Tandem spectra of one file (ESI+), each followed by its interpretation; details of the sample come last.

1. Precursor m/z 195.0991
strong (>30%): 121.0254 [C5H6NaO2+ (C4H10O lost)] 95.0472 [C4H8NaO+ (C5H8O2 lost)]
medium (5-30%): 181.9034 168.0981 155.0826 154.0706 151.9396 150.0652 149.0637 140.0447 139.0346 135.0428 123.0808 [C8H11O+ (CH5NaO2 lost)] 117.0555 [C5H9O3+ (C4H7Na lost)] 111.0399 107.0438 105.0680 98.0572
Interpretation: Ion formula probably C9H16NaO3+. Retention time: 322 s.

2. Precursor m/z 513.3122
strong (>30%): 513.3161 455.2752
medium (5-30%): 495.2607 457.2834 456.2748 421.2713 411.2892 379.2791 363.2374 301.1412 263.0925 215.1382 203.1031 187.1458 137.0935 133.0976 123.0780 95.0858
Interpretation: Fragments with one fitting formula: 95.0858 C7H11+. Retention time: 282 s.

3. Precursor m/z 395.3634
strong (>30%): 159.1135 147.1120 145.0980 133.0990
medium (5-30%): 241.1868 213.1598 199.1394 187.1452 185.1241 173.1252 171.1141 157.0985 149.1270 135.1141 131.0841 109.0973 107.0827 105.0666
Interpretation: Fragments with one fitting formula: 147.1120 C6H15N2O2+. Retention time: 507 s.

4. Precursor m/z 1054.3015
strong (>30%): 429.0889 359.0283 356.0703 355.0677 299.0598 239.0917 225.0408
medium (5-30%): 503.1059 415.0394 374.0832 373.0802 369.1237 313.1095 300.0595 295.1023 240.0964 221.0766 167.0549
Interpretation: Likely siloxane background ion. Retention time: 577 s.

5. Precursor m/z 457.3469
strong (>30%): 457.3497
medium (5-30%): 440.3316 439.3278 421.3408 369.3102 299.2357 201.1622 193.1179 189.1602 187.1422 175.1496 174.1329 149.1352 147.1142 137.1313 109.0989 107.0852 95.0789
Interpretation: Fragments with one fitting formula: 107.0852 C8H11+. Retention time: 448 s.

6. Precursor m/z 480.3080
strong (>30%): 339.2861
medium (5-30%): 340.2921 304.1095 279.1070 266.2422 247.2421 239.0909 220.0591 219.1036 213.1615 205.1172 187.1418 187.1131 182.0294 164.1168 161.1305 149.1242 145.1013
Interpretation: Ion formula probably C23H47NO7P+. Retention time: 361 s.

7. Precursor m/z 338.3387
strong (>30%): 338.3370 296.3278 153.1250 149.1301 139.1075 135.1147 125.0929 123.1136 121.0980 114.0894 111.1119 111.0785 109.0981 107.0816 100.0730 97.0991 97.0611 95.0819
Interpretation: Precursor loses C2H2O to 296.3278. Fragments with one fitting formula: 107.0816 C3H11N2O2+. Retention time: 507 s.

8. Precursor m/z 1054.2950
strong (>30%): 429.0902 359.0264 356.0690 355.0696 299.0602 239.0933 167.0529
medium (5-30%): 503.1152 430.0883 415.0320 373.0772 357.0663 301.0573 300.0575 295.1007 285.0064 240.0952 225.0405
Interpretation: Likely siloxane background ion. Retention time: 527 s.

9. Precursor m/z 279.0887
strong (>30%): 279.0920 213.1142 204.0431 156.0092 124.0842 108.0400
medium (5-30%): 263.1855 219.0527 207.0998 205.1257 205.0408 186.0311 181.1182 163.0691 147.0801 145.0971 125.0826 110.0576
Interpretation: No annotation. Retention time: 156 s.

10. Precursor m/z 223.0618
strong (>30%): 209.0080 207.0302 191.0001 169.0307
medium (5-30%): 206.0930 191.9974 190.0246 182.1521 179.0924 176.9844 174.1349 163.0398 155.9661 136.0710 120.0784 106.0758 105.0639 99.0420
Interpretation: Precursor loses 3 H2O to 169.0307, C2H4O2 to 163.0398. Retention time: 280 s.

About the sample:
Sample origin: Atta texana
MS platform: maXis
Study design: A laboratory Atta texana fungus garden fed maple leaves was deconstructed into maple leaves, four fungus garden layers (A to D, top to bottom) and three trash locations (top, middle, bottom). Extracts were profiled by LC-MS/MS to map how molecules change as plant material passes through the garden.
Sample: setting: fungus garden layer C; method: C18 reversed phase LC, maXis Q-TOF, ESI positive; material: fungus garden; extract: dichloromethane-methanol (2:1)
Data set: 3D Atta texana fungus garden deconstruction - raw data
